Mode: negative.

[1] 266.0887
134.0458(100) [C5H4N5- deprotonated adenine]
266.0902(6)
Best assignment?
Likely Adenosine, Nc1ncnc2c1ncn2C1OC(CO)C(O)C1O (C10H13N5O4, [M-H]-).
Ranked candidates for C10H13N5O4 [M-H]-: Adenosine, Nc1ncnc2c1ncn2C1OC(CO)C(O)C1O 78%; none of these 22%

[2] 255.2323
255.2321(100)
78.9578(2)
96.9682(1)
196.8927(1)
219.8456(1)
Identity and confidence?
Tentative composition C16H31O2-.

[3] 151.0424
59.0127(100) [C2H3O2- loss of C3H8OS]
92.9268(22)
108.0193(20)
50.0138(19)
136.0161(6)
108.0446(3)
Best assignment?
Tentative composition C5H11O3S-.

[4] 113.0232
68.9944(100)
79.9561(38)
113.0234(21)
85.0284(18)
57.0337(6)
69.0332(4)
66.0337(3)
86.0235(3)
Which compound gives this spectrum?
C5H5O3-; most likely C5H6O3 as [M-H]-. No structure assigned.

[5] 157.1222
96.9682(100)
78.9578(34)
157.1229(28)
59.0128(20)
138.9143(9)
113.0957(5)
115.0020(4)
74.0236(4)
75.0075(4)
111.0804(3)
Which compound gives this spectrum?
C9H17O2-; most likely C9H18O2 as [M-H]-. No structure assigned. Some main peaks are unassigned, so the spectrum may be mixed.

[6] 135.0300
135.0312(100) [C5H3N4O- (precursor)]
92.0238(88) [C4H2N3- loss of HNCO]
107.0355(75) [C4H3N4- loss of CO]
108.0391(6)
93.0283(4)
96.9681(3)
65.0134(3)
Best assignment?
C5H3N4O-; most likely C5H4N4O as [M-H]-. No structure assigned. Likely class: Imidazopyrimidines. A better scan would help confirm this.
Ranked candidates for C5H4N4O [M-H]-: Hypoxanthine, Oc1ncnc2nc[nH]c12 21%; Allopurinol, Oc1ncnc2n[nH]cc12 13%; 2-Hydroxypurine, O=c1ncc2[nH]cnc2[nH]1 4%; none of these 62%

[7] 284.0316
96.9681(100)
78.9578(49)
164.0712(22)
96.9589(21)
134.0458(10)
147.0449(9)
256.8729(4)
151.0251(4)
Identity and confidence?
Reads as inorganic or metal-containing ion.

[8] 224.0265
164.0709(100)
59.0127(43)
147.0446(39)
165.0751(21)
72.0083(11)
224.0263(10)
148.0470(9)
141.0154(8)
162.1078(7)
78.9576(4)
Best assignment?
Small ions: 72.0083 C2H2NO2-, 59.0127 C2H3O2-.

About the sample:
Study organism: Rattus norvegicus
Mass spectrometer: Thermo Q Exactive HF-X Orbitrap
Method: negative ion mode, reversed phase HSS T3
Run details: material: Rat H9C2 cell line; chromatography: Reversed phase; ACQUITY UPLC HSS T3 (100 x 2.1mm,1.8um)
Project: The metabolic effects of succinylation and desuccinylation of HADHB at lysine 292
